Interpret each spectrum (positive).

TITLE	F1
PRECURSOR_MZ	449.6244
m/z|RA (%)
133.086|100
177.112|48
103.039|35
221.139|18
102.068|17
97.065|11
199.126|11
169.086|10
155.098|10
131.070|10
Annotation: Low-mass fragments fit 103.039 C4H7O3+, 97.065 C6H9O+. tR 4.3 min.

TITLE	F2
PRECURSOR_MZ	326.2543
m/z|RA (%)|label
59.049|100|C3H7O+
117.091|37|C6H13O2+
309.227|19|C15H33O6+ (loss of NH3)
309.135|13|
195.122|13|C8H19O5+ (loss of C7H17NO)
291.125|13|
175.133|11|C9H19O3+ (loss of C6H17NO3)
57.034|7|C3H5O+
263.128|7|
245.117|6|
Annotation: [M+NH4]+ of C15H32O6; probably PPG (5), CC(O)COC(C)COC(C)COC(C)COC(C)CO or a near isomer. tR 4.3 min.
Structure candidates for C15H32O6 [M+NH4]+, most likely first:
- 0.42 PPG (5), CC(O)COC(C)COC(C)COC(C)COC(C)CO
- 0.07 OCCCOCCCOCCCOCCCOCCCO
- 0.05 CC(O)COC(C)COCC(C)OCC(C)OCC(C)O
- 0.04 CC(O)COCC(C)OC(C)COCC(C)OC(C)CO
- 0.42 something else

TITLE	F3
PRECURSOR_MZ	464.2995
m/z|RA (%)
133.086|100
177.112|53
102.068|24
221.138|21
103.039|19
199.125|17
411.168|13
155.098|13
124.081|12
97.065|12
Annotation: Low-mass fragments fit 103.039 C4H7O3+. tR 4.3 min.

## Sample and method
Species named by the depositors: Cyanobacteria
MS platform: Q Exactive
Preparation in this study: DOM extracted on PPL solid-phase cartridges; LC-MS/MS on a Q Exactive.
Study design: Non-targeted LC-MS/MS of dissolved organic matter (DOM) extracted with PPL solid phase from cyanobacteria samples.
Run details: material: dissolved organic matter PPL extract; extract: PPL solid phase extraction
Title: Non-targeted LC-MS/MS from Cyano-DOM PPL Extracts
